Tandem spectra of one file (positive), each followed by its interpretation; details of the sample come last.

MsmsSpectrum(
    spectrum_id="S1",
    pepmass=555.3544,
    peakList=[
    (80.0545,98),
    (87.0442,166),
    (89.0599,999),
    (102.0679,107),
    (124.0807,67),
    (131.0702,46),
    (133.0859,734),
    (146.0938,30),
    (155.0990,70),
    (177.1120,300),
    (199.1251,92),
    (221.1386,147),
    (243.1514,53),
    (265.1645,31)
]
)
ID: Fragments with one fitting formula: 89.0599 C4H9O2+, 87.0442 C4H7O2+. Possible markers: 89.0599 (polyethylene glycol unit). RT = 4.2 min

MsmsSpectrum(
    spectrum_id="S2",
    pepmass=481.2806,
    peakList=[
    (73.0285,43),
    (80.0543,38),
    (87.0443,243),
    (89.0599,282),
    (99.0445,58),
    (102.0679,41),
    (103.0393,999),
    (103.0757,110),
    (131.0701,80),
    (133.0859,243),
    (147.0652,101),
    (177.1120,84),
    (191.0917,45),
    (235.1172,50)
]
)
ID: Tentative formulas, best first: C26H41O8+ (91% of fragment height). If C26H41O8+: fragments: 235.1172 C10H19O6+, 191.0917 C8H15O5+, 177.1120 C8H17O4+, 147.0652 C6H11O4+, 133.0859 C6H13O3+, 131.0701 C6H11O3+, 103.0757 C5H11O2+, 103.0393 C4H7O3+, 99.0445 C5H7O2+, 89.0599 C4H9O2+, 87.0443 C4H7O2+, 73.0285 C3H5O2+. RT = 4.1 min

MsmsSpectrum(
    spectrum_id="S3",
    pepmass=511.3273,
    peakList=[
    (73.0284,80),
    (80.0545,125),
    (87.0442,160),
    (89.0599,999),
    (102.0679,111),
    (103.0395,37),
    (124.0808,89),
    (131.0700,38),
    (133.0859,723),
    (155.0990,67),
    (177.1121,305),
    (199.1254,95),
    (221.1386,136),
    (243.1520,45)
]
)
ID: Fragments with one fitting formula: 89.0599 C4H9O2+, 87.0442 C4H7O2+, 73.0284 C3H5O2+. Possible markers: 89.0599 (polyethylene glycol unit). RT = 4.1 min

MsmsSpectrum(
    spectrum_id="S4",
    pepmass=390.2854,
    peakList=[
    (74.0965,999),
    (97.0651,497,"C6H9O+"),
    (109.0651,318,"C7H9O+"),
    (111.0444,279,"C6H7O2+"),
    (111.0807,292,"C7H11O+"),
    (123.0804,365,"C8H11O+"),
    (127.1118,294,"C8H15O+"),
    (137.0959,330,"C9H13O+"),
    (155.1066,368,"C9H15O2+"),
    (169.0859,538,"C9H13O3+"),
    (223.1696,398),
    (251.1641,332),
    (319.2269,628,"C20H31O3+ loss of H9NO3"),
    (337.2369,360,"C20H33O4+ loss of 2 H2O + NH3")
]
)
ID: Ion formula probably C20H40NO6+. Estimated probability 0.77. RT = 4.1 min

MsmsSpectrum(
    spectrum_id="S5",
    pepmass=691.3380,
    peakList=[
    (70.0652,999,"C4H8N+"),
    (88.0394,123,"C3H6NO2+"),
    (99.0557,281,"C4H7N2O+"),
    (128.1434,983,"C8H18N+"),
    (136.0756,211,"C8H10NO+"),
    (168.1382,171,"C10H18NO+"),
    (180.0687,619,"C6H14NO3S+"),
    (251.1028,295,"C12H15N2O4+"),
    (279.1340,290,"C14H19N2O4+"),
    (343.1327,684),
    (383.1273,101,"C17H23N2O6S+"),
    (446.2671,107),
    (510.2630,400),
    (691.3391,295,"precursor")
]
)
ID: Tentatively Microginin 690, CCCCCCCC(N)C(O)C(=O)NC(Cc1ccc(O)cc1)C(=O)N(C)C(CC[S+](C)[O-])C(=O)NC(Cc1ccc(O)cc1)C(=O)O or a related isomer (C34H50N4O9S, [M+H]+). Estimated probability 0.57. RT = 4.1 min.
Candidates for C34H50N4O9S [M+H]+, with the chance of each: Microginin 690, CCCCCCCC(N)C(O)C(=O)NC(Cc1ccc(O)cc1)C(=O)N(C)C(CC[S+](C)[O-])C(=O)NC(Cc1ccc(O)cc1)C(=O)O 68%; none of these 32%

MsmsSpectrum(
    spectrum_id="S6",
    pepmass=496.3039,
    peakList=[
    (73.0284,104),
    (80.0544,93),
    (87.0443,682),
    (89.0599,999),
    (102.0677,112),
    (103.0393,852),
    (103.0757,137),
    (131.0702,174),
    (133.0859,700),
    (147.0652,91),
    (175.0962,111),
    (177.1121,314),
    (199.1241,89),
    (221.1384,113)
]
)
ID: Tentative formulas, best first: C23H47NO8P+ (93% of fragment height). Top candidate: [M+H]+ of C23H46NO8P. If C23H47NO8P+: fragment formulas: 221.1384 C10H21O5+, 177.1121 C8H17O4+, 175.0962 C8H15O4+, 147.0652 C6H11O4+, 133.0859 C6H13O3+, 131.0702 C6H11O3+, 103.0757 C5H11O2+, 103.0393 C4H7O3+, 89.0599 C4H9O2+, 87.0443 C4H7O2+, 73.0284 C3H5O2+. RT = 4.1 min

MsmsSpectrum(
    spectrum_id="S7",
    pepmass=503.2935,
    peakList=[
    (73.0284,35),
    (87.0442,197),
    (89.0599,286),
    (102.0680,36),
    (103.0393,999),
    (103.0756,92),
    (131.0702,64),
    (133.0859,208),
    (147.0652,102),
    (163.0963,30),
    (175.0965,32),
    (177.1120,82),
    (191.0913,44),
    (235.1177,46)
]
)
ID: Fragments with one fitting formula: 103.0756 C5H11O2+, 103.0393 C4H7O3+, 89.0599 C4H9O2+, 87.0442 C4H7O2+. Possible markers: 89.0599 (polyethylene glycol unit). RT = 4.1 min

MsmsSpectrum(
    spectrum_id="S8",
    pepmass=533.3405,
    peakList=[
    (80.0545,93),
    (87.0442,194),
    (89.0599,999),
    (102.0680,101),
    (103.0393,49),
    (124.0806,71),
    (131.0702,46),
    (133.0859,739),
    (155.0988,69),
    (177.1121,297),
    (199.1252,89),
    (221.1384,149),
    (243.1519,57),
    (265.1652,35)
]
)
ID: Fragments with one fitting formula: 89.0599 C4H9O2+, 87.0442 C4H7O2+. Possible markers: 89.0599 (polyethylene glycol unit). RT = 4.1 min

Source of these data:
Source given for the study: Cyanobacteria
MS platform: Q Exactive
Preparation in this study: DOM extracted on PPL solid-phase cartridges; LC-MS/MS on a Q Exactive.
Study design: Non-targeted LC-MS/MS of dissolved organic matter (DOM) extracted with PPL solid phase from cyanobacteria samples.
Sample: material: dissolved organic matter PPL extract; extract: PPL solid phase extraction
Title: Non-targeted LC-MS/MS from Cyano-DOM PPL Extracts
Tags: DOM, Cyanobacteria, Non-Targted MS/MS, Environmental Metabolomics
